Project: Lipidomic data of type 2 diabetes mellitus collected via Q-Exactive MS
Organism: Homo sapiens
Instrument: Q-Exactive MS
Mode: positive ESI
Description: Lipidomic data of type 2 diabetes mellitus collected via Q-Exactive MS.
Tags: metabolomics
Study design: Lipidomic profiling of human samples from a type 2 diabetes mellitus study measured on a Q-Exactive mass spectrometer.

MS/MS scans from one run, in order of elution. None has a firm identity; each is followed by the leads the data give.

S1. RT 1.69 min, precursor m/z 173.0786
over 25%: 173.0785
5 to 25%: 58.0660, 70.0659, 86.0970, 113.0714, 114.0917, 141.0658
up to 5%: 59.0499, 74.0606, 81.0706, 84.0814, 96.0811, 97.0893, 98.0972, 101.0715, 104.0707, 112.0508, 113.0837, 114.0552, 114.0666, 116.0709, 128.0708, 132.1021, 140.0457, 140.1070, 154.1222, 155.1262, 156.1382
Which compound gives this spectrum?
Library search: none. No formula scored well. Fragments with one fitting formula: 128.0708 C6H10NO2+, 116.0709 C5H10NO2+, 114.0666 C4H8N3O+, 114.0552 C5H8NO2+, 113.0714 C5H9N2O+, 112.0508 C4H6N3O+, 104.0707 C4H10NO2+, 101.0715 C4H9N2O+, 96.0811 C6H10N+, 70.0659 C4H8N+, 59.0499 C3H7O+. Often a marker: 70.0659 (proline immonium); isomers are possible.

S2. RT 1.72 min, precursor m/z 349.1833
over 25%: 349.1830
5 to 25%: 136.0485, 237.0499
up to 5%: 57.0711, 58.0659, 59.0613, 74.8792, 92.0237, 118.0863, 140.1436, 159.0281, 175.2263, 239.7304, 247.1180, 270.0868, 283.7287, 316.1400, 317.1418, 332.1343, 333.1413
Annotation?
Ion formula C14H30NaO8+; adduct and structure open. Another ion of the same compound would help confirm this.

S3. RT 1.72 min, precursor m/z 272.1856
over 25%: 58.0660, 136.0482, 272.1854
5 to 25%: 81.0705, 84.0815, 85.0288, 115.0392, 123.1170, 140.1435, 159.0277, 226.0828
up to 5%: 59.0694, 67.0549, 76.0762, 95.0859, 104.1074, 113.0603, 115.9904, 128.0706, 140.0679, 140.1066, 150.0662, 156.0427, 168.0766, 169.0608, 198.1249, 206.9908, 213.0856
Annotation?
Likely formula C14H25NO4 ([M+H]+, ion C14H26NO4+). Likely class: Fatty Acyls.
Structure candidates for C14H25NO4 [M+H]+, most likely first: CC1(C)CC(OC(=O)CCCC(=O)O)CC(C)(C)N1, p=44% | COC(=O)CCC(=O)OC1CC(C)(C)NC(C)(C)C1, p=16% | CC(CC(=O)OC1CC(C)(C)NC(C)(C)C1)C(=O)O, p=6% | something else, p=34%
Peak assignments: 272.1854 C14H26NO4+ (precursor) | 140.1435 C9H18N+ loss of C5H8O4 | 140.1066 C8H14NO+ loss of C6H12O3 | 128.0706 C6H10NO2+ loss of C8H16O2 | 123.1170 C9H15+ loss of C5H11NO4 | 115.0392 C5H7O3+ loss of C9H19NO | 85.0288 C4H5O2+ loss of C10H21NO2 | 84.0815 C5H10N+ loss of C9H16O4 | 81.0705 C6H9+ loss of C8H17NO4 | 58.0660 C3H8N+

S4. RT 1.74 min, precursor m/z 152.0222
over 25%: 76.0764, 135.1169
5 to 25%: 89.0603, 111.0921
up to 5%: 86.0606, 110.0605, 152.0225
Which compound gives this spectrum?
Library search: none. No formula scored well. Fragments with one fitting formula: 89.0603 C4H9O2+.

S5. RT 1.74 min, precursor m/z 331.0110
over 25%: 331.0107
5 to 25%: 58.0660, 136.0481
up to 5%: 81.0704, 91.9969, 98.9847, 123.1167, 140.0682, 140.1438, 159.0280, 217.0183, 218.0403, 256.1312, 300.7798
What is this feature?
Best ion formula, uncertain: C7H18KO8P2+. Another ion of the same compound would help confirm this.

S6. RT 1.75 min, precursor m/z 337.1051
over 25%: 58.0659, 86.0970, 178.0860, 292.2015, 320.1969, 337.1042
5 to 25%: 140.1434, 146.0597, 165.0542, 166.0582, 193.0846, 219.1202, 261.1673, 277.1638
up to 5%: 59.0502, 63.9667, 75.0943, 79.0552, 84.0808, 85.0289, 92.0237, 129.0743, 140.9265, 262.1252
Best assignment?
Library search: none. No formula scored well. Fragments with one fitting formula: 140.1434 C9H18N+, 86.0970 C5H12N+, 85.0289 C4H5O2+, 84.0808 C5H10N+, 58.0659 C3H8N+. Often a marker: 86.0970 (leucine or isoleucine immonium); isomers are possible.

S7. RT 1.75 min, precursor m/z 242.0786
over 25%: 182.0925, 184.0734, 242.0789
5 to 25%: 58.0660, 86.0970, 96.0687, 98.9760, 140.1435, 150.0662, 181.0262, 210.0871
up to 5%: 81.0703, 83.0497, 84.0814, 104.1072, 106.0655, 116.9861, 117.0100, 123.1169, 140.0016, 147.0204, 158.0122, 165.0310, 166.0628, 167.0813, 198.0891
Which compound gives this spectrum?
Best ion formula, uncertain: C7H17NO6P+. A better scan would help confirm this.
Structure candidates for C7H17NO6P [M+H]+, most likely first: C[N+](C)(C)CCOP(=O)(O)OCC(=O)O, p=24% | something else, p=76%
Peak assignments: 242.0789 C7H17NO6P+ (precursor) | 184.0734 C5H15NO4P+ loss of C2H2O2 | 181.0262 C5H10O5P+ loss of C2H7NO | 86.0970 C5H12N+ loss of C2H5O6P | 58.0660 C3H8N+ loss of C4H9O6P

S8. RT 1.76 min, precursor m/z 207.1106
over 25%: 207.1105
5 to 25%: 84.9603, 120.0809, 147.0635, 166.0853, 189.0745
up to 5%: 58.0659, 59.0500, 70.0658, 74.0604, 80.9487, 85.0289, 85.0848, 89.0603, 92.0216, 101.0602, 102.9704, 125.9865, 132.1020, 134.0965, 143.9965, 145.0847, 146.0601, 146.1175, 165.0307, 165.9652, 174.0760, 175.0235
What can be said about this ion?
Best ion formula, uncertain: C9H16N2NaO2+. Another ion of the same compound would help confirm this.

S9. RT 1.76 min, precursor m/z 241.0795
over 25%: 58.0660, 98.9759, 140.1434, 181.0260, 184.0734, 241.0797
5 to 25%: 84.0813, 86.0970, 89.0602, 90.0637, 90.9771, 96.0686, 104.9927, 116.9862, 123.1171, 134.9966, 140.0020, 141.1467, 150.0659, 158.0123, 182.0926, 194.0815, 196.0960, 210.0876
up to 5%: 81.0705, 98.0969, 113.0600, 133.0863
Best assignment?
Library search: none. No formula scored well. Fragments with one fitting formula: 89.0602 C4H9O2+, 86.0970 C5H12N+, 84.0813 C5H10N+. Often a marker: 89.0602 (polyethylene glycol unit); isomers are possible.

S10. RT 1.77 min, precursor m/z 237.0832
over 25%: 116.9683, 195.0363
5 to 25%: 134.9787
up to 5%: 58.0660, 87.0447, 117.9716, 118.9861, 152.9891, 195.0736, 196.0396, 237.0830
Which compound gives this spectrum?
Likely calcium adduct ion: CaC8H21O3S+.

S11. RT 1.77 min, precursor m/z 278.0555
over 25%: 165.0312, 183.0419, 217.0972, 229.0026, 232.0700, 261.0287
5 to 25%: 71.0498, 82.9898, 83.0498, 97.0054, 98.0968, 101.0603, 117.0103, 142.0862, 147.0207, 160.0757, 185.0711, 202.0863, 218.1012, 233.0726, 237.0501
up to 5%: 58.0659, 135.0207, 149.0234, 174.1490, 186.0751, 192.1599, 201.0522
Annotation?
Best ion formula, uncertain: C6H18NO7P2+.

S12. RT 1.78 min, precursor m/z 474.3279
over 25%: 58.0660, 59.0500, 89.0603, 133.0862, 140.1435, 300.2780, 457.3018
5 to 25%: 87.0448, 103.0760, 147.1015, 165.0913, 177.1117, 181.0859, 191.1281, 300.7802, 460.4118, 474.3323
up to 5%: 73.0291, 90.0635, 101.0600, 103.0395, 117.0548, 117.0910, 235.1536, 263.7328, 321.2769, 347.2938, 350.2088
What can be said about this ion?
Best ion formula, uncertain: C21H48NO10+. Likely class: Organooxygen compounds.
Peak assignments: 474.3323 C21H48NO10+ (precursor) | 457.3018 C21H45O10+ loss of NH3 | 191.1281 C9H19O4+ | 181.0859 C10H13O3+ | 165.0913 C10H13O2+ | 147.1015 C7H15O3+ | 133.0862 C6H13O3+ | 103.0760 C5H11O2+ | 103.0395 C4H7O3+ | 89.0603 C4H9O2+ | 87.0448 C4H7O2+ | 59.0500 C3H7O+

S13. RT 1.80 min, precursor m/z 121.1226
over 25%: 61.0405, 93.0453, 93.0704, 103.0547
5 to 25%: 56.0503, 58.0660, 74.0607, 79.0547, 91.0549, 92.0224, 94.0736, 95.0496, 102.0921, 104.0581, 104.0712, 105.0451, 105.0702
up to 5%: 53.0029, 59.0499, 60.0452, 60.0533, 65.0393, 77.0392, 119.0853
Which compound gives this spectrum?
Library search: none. No formula scored well.

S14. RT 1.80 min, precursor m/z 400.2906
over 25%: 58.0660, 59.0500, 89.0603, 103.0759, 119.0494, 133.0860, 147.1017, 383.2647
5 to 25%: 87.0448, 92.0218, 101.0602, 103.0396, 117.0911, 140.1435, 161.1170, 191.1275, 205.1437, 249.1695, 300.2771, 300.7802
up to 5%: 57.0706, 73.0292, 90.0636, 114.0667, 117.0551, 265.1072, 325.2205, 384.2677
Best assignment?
Best ion formula, uncertain: C18H42NO8+.
Peak assignments: 383.2647 C18H39O8+ loss of NH3 | 205.1437 C10H21O4+ loss of C8H21NO4 | 191.1275 C9H19O4+ | 161.1170 C8H17O3+ | 147.1017 C7H15O3+ | 133.0860 C6H13O3+ | 119.0494 C8H7O+ | 117.0911 C6H13O2+ | 117.0551 C5H9O3+ | 103.0759 C5H11O2+ | 103.0396 C4H7O3+ | 101.0602 C5H9O2+ | 89.0603 C4H9O2+ | 87.0448 C4H7O2+ | 59.0500 C3H7O+

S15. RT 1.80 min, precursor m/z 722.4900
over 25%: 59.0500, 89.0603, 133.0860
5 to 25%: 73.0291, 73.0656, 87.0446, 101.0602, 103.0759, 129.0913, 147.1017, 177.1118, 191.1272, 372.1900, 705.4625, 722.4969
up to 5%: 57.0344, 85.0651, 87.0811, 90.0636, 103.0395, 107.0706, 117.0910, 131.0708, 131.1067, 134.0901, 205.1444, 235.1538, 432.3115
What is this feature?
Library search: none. No formula scored well. Fragments with one fitting formula: 133.0860 C6H13O3+, 129.0913 C7H13O2+, 103.0759 C5H11O2+, 101.0602 C5H9O2+, 89.0603 C4H9O2+, 87.0446 C4H7O2+, 73.0656 C4H9O+, 73.0291 C3H5O2+. Often a marker: 133.0860 (polyethylene glycol unit), 89.0603 (polyethylene glycol unit); isomers are possible.
